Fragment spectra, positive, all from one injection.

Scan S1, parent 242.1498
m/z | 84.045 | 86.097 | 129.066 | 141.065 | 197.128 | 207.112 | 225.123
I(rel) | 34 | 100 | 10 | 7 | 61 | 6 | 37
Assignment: Neutral losses: NH3 to 225.123, CH3NO to 197.128. [M+H]+ of C11H19N3O3; a weak lead is CC(C)CC1NC(=O)C(CCC(N)=O)NC1=O or something close to it. Likely class: Carboxylic acids and derivatives. RT 1.5 min.
Ranked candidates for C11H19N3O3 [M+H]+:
CC(C)CC1NC(=O)C(CCC(N)=O)NC1=O: 0.63
3-(5-butan-2-yl-3,6-dioxopiperazin-2-yl)propanamide, CCC(C)C1NC(=O)C(CCC(N)=O)NC1=O (in silico): 0.03
not listed: 0.34

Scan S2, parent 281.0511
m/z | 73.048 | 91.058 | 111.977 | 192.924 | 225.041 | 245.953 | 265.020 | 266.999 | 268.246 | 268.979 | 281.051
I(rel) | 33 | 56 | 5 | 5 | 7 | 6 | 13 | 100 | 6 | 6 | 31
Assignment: Reads as siloxane background ion. RT 1.7 min.

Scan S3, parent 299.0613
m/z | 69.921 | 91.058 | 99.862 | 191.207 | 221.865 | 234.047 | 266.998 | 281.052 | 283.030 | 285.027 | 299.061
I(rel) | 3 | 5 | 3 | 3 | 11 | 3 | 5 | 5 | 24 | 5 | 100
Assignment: Reads as metal adduct ion. RT 1.5 min.

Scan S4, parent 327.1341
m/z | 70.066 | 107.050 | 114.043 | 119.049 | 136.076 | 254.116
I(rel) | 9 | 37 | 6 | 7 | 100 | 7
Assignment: [M+H]+ of C18H18N2O4; probably O=C1NC(Cc2ccc(O)cc2)C(=O)NC1Cc1ccc(O)cc1 or a near isomer. Likely class: Carboxylic acids and derivatives. RT 1.7 min.
Ranked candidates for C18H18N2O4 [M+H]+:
O=C1NC(Cc2ccc(O)cc2)C(=O)NC1Cc1ccc(O)cc1: 0.77
not listed: 0.23

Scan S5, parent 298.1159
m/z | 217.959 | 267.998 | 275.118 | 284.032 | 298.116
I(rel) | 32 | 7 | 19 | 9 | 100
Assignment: The ion is C14H17N3NaO3+. Another ion of the same compound would help confirm this. RT 1.7 min.

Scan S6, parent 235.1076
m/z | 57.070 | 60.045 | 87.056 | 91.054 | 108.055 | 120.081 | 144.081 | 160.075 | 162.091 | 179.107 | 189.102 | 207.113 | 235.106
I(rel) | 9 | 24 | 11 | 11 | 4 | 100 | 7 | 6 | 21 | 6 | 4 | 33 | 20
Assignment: Neutral losses: CO to 207.113. [M+H]+ of C12H14N2O3; a weak lead is CYCLO(-PHE-SER), O=C1NC(Cc2ccccc2)C(=O)NC1CO or something close to it. Likely class: Carboxylic acids and derivatives. RT 1.5 min.
Ranked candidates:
CYCLO(-PHE-SER), O=C1NC(Cc2ccccc2)C(=O)NC1CO as [M+H]+: 0.61
Ser-phe, NC(CO)C(=O)NC(Cc1ccccc1)C(=O)O as [M+H-H2O]+: 0.06
not listed: 0.33

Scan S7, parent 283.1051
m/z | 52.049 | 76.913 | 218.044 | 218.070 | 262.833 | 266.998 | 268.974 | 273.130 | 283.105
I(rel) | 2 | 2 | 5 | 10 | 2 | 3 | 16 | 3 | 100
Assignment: The ion is C14H16N2NaO3+. Another ion of the same compound would help confirm this. RT 1.6 min.

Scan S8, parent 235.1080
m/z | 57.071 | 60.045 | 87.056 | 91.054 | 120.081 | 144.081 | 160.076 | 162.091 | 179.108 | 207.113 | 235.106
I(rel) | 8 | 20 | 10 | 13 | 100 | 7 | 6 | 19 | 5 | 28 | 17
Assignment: Neutral losses: CO to 207.113. [M+H]+ of C12H14N2O3; a weak lead is CYCLO(-PHE-SER), O=C1NC(Cc2ccccc2)C(=O)NC1CO or something close to it. Likely class: Carboxylic acids and derivatives. RT 1.6 min.
Ranked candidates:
CYCLO(-PHE-SER), O=C1NC(Cc2ccccc2)C(=O)NC1CO as [M+H]+: 0.62
Ser-phe, NC(CO)C(=O)NC(Cc1ccccc1)C(=O)O as [M+H-H2O]+: 0.06
not listed: 0.32

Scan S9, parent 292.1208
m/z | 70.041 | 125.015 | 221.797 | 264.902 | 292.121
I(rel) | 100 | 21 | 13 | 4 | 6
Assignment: [M+H]+ of C15H18ClN3O, probably Uniconazole, CC(C)(C)C(O)C(=Cc1ccc(Cl)cc1)n1cncn1. RT 1.8 min.
Ranked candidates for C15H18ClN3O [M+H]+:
Uniconazole, CC(C)(C)C(O)C(=Cc1ccc(Cl)cc1)n1cncn1: 0.71
not listed: 0.29

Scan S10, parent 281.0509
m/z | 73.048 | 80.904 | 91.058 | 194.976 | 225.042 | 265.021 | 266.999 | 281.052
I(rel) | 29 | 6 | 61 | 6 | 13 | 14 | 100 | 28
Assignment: Reads as siloxane background ion. RT 1.8 min.

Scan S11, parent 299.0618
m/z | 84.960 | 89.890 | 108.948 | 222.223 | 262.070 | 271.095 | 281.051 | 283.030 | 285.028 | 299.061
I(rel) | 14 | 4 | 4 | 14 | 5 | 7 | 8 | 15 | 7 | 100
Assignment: Reads as metal adduct ion. A better scan would help confirm this. RT 1.6 min.

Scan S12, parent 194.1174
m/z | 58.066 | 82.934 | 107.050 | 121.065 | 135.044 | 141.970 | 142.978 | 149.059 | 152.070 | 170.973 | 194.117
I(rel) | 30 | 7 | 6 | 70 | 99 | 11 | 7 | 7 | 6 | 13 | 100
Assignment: Neutral losses: C3H9N to 135.044. Likely formula C11H15NO2 ([M+H]+, ion C11H16NO2+). RT 1.7 min.

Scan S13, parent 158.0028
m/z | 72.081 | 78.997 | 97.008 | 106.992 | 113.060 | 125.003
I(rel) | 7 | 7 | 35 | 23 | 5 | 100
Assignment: No confident formula. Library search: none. RT 1.6 min.

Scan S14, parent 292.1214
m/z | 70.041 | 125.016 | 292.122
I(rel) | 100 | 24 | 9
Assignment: [M+H]+ of C15H18ClN3O, probably Uniconazole, CC(C)(C)C(O)C(=Cc1ccc(Cl)cc1)n1cncn1. RT 1.7 min.
Ranked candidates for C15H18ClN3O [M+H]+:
Uniconazole, CC(C)(C)C(O)C(=Cc1ccc(Cl)cc1)n1cncn1: 0.71
not listed: 0.29

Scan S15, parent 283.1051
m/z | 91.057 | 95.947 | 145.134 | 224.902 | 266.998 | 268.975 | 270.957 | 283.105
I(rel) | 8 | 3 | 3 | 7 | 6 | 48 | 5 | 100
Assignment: The ion is C14H16N2NaO3+. Another ion of the same compound would help confirm this. RT 1.5 min.

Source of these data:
Organism or sample type: Bacillus subtilis
Instrument: Q Exactive HF
Preparation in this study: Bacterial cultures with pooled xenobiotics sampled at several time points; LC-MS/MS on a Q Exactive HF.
Method: Q Exactive HF
Time: time point 9
Treatment: control (no xenobiotics)
Project: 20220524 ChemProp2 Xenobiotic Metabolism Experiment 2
